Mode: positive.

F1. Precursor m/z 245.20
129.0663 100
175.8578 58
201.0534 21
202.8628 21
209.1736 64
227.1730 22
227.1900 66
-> Reads as inorganic or metal-containing ion. This scan alone may not settle the call. RT = 16.2 min

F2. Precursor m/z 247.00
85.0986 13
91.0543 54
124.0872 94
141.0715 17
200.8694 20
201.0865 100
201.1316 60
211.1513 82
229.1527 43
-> Reads as inorganic or metal-containing ion. This scan alone may not settle the call. RT = 16.2 min

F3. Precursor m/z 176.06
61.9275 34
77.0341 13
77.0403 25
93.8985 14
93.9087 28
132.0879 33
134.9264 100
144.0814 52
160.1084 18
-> Reads as inorganic or metal-containing ion. This scan alone may not settle the call. RT = 16.2 min

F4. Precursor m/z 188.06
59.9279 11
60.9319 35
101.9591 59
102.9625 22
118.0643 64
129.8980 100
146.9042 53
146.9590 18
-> Reads as inorganic or metal-containing ion. This scan alone may not settle the call. RT = 16.2 min

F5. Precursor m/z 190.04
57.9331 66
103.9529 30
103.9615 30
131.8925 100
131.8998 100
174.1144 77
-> Reads as inorganic or metal-containing ion. This scan alone may not settle the call. RT = 16.2 min

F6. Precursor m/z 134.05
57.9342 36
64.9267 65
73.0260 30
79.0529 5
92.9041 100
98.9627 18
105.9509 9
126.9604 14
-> Reads as inorganic or metal-containing ion. RT = 16.2 min

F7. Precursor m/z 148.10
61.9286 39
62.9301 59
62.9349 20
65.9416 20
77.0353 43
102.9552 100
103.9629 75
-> Reads as inorganic or metal-containing ion. This scan alone may not settle the call. RT = 16.2 min

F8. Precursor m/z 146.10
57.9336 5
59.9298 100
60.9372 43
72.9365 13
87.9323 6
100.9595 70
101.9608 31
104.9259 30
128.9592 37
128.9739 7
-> Reads as inorganic or metal-containing ion. RT = 16.3 min

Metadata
Organism or sample type: Mus musculus
MS platform: ABI Sciex 5600 TripleTOF
Study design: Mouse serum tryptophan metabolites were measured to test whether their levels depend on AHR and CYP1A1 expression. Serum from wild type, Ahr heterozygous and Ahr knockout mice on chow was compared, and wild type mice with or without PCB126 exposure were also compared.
Treatment: PCB126
Genotype: wild type
Material: serum
Sample: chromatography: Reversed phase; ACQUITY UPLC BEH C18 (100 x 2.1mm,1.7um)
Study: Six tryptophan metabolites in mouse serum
